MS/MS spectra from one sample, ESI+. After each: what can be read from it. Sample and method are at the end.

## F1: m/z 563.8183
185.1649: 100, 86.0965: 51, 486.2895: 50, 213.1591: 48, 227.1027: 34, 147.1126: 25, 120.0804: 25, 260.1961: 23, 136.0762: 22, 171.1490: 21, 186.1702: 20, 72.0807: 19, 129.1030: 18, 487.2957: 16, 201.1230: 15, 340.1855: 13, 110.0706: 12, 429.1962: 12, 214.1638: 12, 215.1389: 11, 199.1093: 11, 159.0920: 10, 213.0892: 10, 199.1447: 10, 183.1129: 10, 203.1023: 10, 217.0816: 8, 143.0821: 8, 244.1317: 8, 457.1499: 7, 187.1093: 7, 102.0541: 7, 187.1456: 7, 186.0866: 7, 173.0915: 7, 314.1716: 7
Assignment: Small ions: 102.0541 C4H8NO2+, 86.0965 C5H12N+, 72.0807 C4H10N+. RT 3.6 min.

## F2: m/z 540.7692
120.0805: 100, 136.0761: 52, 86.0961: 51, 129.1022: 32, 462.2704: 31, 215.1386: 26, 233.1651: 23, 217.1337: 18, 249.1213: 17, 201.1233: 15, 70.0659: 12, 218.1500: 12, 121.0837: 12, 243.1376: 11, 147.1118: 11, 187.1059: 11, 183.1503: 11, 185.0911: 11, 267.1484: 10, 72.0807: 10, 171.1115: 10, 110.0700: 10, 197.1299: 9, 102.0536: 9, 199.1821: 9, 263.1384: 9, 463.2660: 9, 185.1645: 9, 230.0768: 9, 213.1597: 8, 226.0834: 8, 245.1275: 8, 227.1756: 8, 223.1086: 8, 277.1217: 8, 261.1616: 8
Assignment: Small ions: 147.1118 C6H15N2O2+, 86.0961 C5H12N+, 72.0807 C4H10N+, 70.0659 C4H8N+. RT 3.6 min.

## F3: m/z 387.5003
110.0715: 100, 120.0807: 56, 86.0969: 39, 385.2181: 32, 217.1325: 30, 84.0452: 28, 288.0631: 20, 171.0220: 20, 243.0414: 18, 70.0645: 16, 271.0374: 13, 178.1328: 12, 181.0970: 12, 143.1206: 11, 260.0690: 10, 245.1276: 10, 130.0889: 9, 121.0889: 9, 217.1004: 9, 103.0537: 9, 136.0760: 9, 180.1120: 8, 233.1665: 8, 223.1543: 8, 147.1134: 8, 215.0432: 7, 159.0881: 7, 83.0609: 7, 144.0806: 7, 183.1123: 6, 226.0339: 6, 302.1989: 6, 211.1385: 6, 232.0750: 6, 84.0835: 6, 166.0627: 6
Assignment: Small ions: 86.0969 C5H12N+, 84.0452 C4H6NO+, 83.0609 C4H7N2+, 70.0645 C4H8N+. RT 3.8 min.

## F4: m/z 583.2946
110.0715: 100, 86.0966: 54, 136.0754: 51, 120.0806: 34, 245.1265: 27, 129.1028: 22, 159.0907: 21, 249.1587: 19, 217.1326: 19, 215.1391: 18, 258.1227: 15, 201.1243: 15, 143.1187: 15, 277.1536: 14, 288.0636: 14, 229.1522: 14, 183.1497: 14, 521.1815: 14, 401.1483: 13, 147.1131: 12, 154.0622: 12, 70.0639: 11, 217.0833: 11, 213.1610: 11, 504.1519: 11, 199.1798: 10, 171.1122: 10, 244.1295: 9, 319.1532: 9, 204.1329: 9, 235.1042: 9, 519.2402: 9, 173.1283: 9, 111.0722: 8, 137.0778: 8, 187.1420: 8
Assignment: Small ions: 86.0966 C5H12N+, 70.0639 C4H8N+. RT 3.8 min.

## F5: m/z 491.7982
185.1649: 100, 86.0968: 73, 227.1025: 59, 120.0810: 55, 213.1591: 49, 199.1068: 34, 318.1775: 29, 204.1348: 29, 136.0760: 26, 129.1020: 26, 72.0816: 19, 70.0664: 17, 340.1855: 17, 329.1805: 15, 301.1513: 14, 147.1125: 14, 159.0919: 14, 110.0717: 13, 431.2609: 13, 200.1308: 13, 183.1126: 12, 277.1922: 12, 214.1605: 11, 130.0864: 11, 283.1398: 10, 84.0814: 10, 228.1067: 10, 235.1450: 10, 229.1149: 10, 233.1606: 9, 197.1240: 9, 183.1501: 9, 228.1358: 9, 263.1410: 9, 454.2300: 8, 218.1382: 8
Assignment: Small ions: 86.0968 C5H12N+, 84.0814 C5H10N+, 72.0816 C4H10N+, 70.0664 C4H8N+. RT 3.8 min.

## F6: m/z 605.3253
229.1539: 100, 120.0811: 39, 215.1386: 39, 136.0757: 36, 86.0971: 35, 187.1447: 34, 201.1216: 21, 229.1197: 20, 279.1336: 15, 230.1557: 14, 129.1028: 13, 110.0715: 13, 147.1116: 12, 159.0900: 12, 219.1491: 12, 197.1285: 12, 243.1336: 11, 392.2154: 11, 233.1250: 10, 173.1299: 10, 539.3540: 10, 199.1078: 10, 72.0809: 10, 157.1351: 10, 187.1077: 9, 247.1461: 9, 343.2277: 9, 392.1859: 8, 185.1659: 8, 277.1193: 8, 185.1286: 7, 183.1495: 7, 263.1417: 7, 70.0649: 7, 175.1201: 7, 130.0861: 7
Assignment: Ion formula probably C29H45N6O8+. This spectrum alone may not be enough to confirm it. RT 3.9 min.

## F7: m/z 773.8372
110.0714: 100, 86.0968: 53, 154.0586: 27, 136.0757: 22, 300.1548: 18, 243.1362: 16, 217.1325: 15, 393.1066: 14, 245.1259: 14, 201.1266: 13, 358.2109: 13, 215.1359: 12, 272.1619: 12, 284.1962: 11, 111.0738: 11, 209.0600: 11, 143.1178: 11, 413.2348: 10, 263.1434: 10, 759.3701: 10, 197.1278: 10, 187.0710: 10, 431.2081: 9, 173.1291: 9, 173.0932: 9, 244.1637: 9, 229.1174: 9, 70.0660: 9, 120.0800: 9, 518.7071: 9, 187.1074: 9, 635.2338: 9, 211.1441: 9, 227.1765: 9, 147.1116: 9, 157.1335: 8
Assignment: Small ions: 86.0968 C5H12N+, 70.0660 C4H8N+. RT 4.1 min.

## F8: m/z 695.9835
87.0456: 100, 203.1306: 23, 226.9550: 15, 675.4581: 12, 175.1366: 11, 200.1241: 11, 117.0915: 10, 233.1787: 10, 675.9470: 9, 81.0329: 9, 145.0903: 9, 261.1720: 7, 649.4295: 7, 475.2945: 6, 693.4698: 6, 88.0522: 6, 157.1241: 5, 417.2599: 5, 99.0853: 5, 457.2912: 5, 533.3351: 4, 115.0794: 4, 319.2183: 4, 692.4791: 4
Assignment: Small ions: 157.1241 C9H17O2+, 87.0456 C4H7O2+. RT 9.6 min.

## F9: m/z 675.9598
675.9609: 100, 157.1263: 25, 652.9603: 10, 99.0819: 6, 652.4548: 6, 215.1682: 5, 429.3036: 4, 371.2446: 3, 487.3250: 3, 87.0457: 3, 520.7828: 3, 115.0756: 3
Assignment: Small ions: 99.0819 C6H11O+, 87.0457 C4H7O2+. RT 10.1 min.

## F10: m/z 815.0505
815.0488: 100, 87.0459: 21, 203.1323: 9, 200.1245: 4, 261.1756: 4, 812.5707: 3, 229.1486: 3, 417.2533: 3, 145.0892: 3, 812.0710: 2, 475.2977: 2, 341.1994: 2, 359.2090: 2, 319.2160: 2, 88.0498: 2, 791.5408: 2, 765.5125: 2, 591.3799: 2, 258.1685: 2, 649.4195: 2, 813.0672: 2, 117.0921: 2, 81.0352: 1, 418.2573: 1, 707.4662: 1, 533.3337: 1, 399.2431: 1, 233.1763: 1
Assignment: Small ions: 87.0459 C4H7O2+, 81.0352 C5H5O+. RT 10.3 min.

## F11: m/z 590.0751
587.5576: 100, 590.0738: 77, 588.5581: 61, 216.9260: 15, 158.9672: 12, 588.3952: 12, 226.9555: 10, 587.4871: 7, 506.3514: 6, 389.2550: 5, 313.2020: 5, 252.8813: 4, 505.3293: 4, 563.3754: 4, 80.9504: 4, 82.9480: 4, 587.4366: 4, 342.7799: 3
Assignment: Reads as inorganic or metal-containing ion. RT 10.5 min.

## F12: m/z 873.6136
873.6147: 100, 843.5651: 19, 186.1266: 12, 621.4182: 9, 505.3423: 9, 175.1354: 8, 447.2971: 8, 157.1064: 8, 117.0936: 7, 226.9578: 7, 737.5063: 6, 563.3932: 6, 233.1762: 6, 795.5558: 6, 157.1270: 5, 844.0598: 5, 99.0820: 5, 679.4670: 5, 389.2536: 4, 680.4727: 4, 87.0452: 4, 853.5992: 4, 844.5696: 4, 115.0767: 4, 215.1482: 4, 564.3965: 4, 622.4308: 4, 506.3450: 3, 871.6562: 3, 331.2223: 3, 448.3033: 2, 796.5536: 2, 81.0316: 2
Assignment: Small ions: 115.0767 C6H11O2+, 99.0820 C6H11O+, 87.0452 C4H7O2+. RT 10.5 min.

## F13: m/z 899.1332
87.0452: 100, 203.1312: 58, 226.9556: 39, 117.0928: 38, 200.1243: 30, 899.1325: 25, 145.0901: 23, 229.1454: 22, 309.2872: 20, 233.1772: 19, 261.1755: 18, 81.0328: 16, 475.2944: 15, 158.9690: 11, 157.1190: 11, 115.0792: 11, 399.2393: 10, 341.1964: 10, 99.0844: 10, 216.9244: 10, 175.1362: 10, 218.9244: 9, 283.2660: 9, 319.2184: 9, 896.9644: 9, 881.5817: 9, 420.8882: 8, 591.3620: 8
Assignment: Small ions: 117.0928 C6H13O2+, 87.0452 C4H7O2+. RT 10.9 min.

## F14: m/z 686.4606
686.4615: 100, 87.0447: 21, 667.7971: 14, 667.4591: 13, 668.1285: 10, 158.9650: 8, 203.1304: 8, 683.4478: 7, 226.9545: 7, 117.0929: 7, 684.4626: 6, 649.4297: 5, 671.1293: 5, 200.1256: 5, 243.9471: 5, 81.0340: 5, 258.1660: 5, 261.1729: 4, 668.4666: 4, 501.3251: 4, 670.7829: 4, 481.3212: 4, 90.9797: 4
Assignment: Small ions: 117.0929 C6H13O2+, 87.0447 C4H7O2+. RT 11.7 min.

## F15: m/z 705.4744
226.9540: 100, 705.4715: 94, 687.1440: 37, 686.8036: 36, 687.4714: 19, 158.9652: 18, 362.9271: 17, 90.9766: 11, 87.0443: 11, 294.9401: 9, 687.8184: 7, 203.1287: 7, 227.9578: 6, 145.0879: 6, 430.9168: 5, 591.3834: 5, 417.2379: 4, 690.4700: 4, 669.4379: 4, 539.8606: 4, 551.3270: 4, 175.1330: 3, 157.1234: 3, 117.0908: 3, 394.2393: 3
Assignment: Losses from the precursor: H2O to 687.4714. Small ions: 87.0443 C4H7O2+. RT 12.0 min.

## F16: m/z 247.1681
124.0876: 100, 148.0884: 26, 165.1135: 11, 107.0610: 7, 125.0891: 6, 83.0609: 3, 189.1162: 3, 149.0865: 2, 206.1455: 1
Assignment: Main product ions: 165.1135 C8H13N4+, 148.0884 C8H10N3+, 124.0876 C6H10N3+, 107.0610 C6H7N2+. Ion formula probably C12H19N6+. RT 12.2 min.

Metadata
Species: Mus musculus
Mass spectrometer: maXis
Preparation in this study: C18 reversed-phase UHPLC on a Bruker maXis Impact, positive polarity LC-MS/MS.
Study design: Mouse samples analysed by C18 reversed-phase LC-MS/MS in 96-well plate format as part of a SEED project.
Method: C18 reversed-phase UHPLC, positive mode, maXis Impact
Dataset: SEED - select analysis files
